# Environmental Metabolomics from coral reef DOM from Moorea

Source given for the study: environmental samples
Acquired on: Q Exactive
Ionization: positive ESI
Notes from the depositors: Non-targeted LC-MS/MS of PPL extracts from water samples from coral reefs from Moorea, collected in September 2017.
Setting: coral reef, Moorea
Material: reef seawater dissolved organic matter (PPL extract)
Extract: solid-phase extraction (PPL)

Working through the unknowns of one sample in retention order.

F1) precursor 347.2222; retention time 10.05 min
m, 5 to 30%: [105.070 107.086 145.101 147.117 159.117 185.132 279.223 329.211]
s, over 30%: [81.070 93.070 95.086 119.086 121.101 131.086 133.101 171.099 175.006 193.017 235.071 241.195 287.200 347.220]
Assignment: Likely formula C21H30O4 ([M+H]+, ion C21H31O4+). Estimated probability 0.83.
Peak assignments: 81.070 C6H9+; 93.070 C7H9+; 95.086 C7H11+; 105.070 C8H9+; 107.086 C8H11+; 119.086 C9H11+; 121.101 C9H13+; 131.086 C10H11+; 133.101 C10H13+; 145.101 C11H13+; 147.117 C11H15+; 159.117 C12H15+; 185.132 C14H17+; 241.195 C18H25+; 287.200 C19H27O2+ (loss of C2H4O2); 329.211 C21H29O3+ (loss of H2O); 347.220 precursor

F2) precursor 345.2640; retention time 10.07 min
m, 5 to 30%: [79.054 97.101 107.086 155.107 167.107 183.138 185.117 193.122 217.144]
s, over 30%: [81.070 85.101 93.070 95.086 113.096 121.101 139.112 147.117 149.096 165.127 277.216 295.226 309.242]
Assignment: A weak lead: FA 18:1;O3 methyl ester, C19H36O5, [M+H]+. Estimated probability 0.54.
Peak assignments: 79.054 C6H7+; 81.070 C6H9+; 85.101 C6H13+; 93.070 C7H9+; 95.086 C7H11+; 97.101 C7H13+; 107.086 C8H11+; 113.096 C7H13O+; 121.101 C9H13+; 139.112 C9H15O+; 147.117 C11H15+; 149.096 C10H13O+; 155.107 C9H15O2+; 165.127 C11H17O+; 167.107 C10H15O2+; 183.138 C11H19O2+; 185.117 C10H17O3+; 217.144 C11H21O4+; 277.216 C18H29O2+ (loss of CH8O3); 295.226 C18H31O3+ (loss of CH6O2); 309.242 C19H33O3+ (loss of 2 H2O)

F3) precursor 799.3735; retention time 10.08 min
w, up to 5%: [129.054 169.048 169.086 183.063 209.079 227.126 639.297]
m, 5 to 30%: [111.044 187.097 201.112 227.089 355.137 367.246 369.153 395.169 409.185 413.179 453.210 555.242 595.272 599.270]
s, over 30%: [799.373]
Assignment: Likely formula C37H60O17 ([M+Na]+, ion C37H60NaO17+). Estimated probability 0.75.
Peak assignments: 111.044 C6H7O2+; 129.054 C6H9O3+; 169.048 C6H10NaO4+; 169.086 C9H13O3+; 183.063 C7H12NaO4+; 187.097 C9H15O4+; 201.112 C10H17O4+; 209.079 C9H14NaO4+; 227.089 C9H16NaO5+; 227.126 C10H20NaO4+; 355.137 C15H24NaO8+; 367.246 C19H36NaO5+; 369.153 C16H26NaO8+; 395.169 C18H28NaO8+; 409.185 C19H30NaO8+; 413.179 C18H30NaO9+; 453.210 C21H34NaO9+; 555.242 C25H40NaO12+; 595.272 C28H44NaO12+; 799.373 precursor

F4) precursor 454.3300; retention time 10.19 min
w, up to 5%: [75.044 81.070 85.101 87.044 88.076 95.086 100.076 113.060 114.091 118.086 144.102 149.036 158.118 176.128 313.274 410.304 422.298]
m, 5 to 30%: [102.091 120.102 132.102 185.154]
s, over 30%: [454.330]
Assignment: Ranked ion formulas (unconfirmed): C22H49NO6P+ (score 0.74, explains 97%). If right, neutral C22H48NO6P, [M+H]+. If C22H49NO6P+: assigned ions: 410.304 C20H45NO5P+, 313.274 C19H37O3+, 185.154 C11H21O2+, 176.128 C8H18NO3+, 158.118 C8H16NO2+, 149.036 C5H10O3P+, 144.102 C7H14NO2+, 132.102 C6H14NO2+, 120.102 C5H14NO2+, 118.086 C5H12NO2+, 114.091 C6H12NO+, 113.060 C6H9O2+, 102.091 C5H12NO+, 100.076 C5H10NO+, 95.086 C7H11+, 88.076 C4H10NO+, 87.044 C4H7O2+, 85.101 C6H13+, 81.070 C6H9+, 75.044 C3H7O2+.

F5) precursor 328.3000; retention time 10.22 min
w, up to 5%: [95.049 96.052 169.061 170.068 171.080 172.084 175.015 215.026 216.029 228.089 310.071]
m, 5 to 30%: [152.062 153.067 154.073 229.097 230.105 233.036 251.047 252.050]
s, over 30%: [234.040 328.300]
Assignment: By mass alone: 95.049 C6H7O+.

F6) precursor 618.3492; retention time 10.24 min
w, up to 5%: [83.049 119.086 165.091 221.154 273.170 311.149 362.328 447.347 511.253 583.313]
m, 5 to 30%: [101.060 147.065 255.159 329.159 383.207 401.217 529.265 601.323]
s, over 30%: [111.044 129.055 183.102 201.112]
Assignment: [M+NH4]+ of C30H48O12, probably (AA-BD)3 cyclic, O=C1CCCCC(=O)OCCCCOC(=O)CCCCC(=O)OCCCCOC(=O)CCCCC(=O)OCCCCO1. Estimated probability 0.82.
Possible structures for C30H48O12 [M+NH4]+ (probability): (AA-BD)3 cyclic, O=C1CCCCC(=O)OCCCCOC(=O)CCCCC(=O)OCCCCOC(=O)CCCCC(=O)OCCCCO1 82%; something else 18%
Peak assignments: 83.049 C5H7O+; 101.060 C5H9O2+; 111.044 C6H7O2+; 129.055 C6H9O3+; 147.065 C6H11O4+; 183.102 C10H15O3+; 201.112 C10H17O4+; 255.159 C14H23O4+; 329.159 C16H25O7+; 383.207 C20H31O7+; 401.217 C20H33O8+; 529.265 C26H41O11+ (loss of C4H11NO); 601.323 C30H49O12+ (loss of NH3)

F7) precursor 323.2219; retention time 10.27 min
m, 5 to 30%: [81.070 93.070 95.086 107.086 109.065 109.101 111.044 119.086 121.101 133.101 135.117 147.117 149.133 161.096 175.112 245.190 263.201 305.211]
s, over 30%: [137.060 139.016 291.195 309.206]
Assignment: Likely formula C19H30O4 ([M+H]+, ion C19H31O4+). Estimated probability 0.75.
Peak assignments: 81.070 C6H9+; 93.070 C7H9+; 95.086 C7H11+; 107.086 C8H11+; 109.065 C7H9O+; 109.101 C8H13+; 111.044 C6H7O2+; 119.086 C9H11+; 121.101 C9H13+; 133.101 C10H13+; 135.117 C10H15+; 137.060 C8H9O2+; 147.117 C11H15+; 149.133 C11H17+; 161.096 C11H13O+; 175.112 C12H15O+; 245.190 C17H25O+ (loss of C2H6O3); 263.201 C17H27O2+ (loss of C2H4O2); 291.195 C18H27O3+ (loss of CH4O); 305.211 C19H29O3+ (loss of H2O); 309.206 C18H29O4+ (loss of CH2)

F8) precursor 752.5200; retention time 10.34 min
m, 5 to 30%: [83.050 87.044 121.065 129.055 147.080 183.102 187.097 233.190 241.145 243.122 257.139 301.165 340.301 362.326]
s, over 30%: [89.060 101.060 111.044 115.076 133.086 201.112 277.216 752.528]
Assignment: By mass alone: 133.086 C6H13O3+, 129.055 C6H9O3+, 121.065 C8H9O+, 115.076 C6H11O2+, 111.044 C6H7O2+, 101.060 C5H9O2+, 89.060 C4H9O2+, 87.044 C4H7O2+, 83.050 C5H7O+. Often a marker: 133.086 (polyethylene glycol unit), 89.060 (polyethylene glycol unit); isomers are possible. Ranked ion formulas (unconfirmed): C40H76NNaO8P+ (score 0.10, explains 97%).
